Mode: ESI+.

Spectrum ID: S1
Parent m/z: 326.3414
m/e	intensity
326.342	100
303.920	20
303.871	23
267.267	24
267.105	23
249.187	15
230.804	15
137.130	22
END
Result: Ion formula probably C21H44NO+. tR 6.2 min.

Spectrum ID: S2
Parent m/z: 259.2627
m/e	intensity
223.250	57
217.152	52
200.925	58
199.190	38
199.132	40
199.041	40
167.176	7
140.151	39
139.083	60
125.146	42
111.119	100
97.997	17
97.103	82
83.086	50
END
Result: Ion formula probably C16H35O2+. A better scan would help confirm this. Some main peaks are unassigned, so the spectrum may be mixed. tR 6.0 min.

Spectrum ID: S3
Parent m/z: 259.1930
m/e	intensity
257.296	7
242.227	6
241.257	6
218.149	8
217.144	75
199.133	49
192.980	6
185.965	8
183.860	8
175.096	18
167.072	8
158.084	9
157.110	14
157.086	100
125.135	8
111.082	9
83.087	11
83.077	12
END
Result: Neutral losses: C3H6 to 217.144. Fragments with one fitting formula: 83.087 C6H11+. Tentative formulas, best first: C14H27O4+ (53% of fragment height). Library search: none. tR 6.0 min.

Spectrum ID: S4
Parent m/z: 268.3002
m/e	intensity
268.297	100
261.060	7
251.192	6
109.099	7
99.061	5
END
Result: Ion formula probably C18H38N+. tR 5.6 min.

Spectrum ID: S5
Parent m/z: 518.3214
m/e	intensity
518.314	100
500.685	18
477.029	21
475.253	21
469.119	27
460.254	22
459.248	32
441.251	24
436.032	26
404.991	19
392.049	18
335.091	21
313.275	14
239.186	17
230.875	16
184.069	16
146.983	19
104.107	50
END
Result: Neutral losses: C3H9N to 459.248. Fragments with one fitting formula: 104.107 C5H14NO+. Formula: undetermined. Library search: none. tR 5.9 min.

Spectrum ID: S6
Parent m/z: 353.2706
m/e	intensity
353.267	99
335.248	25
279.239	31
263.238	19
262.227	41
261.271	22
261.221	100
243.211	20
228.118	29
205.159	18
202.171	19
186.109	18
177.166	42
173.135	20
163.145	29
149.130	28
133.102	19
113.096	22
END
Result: Ion formula probably C21H37O4+. This spectrum alone may not be enough to confirm it. tR 5.6 min.

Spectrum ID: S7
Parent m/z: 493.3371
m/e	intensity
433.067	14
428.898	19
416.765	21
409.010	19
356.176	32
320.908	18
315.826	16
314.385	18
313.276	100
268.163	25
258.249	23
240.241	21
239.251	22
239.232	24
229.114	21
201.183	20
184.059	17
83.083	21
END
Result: A weak lead: MGMG 16:0, C25H48O9, [M+H]+. Some main peaks are unassigned, so the spectrum may be mixed. tR 5.8 min.

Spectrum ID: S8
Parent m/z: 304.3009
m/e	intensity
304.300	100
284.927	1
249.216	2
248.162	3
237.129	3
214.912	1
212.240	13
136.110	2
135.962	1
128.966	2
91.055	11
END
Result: Ion formula probably C21H38N+. tR 6.1 min.

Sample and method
Instrument: maXis
Preparation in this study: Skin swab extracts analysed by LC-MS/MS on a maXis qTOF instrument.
Material: Aveeno body product (lotion)
Run type: standard
Dataset: skin swabs
Keywords: skin swabs, lesions
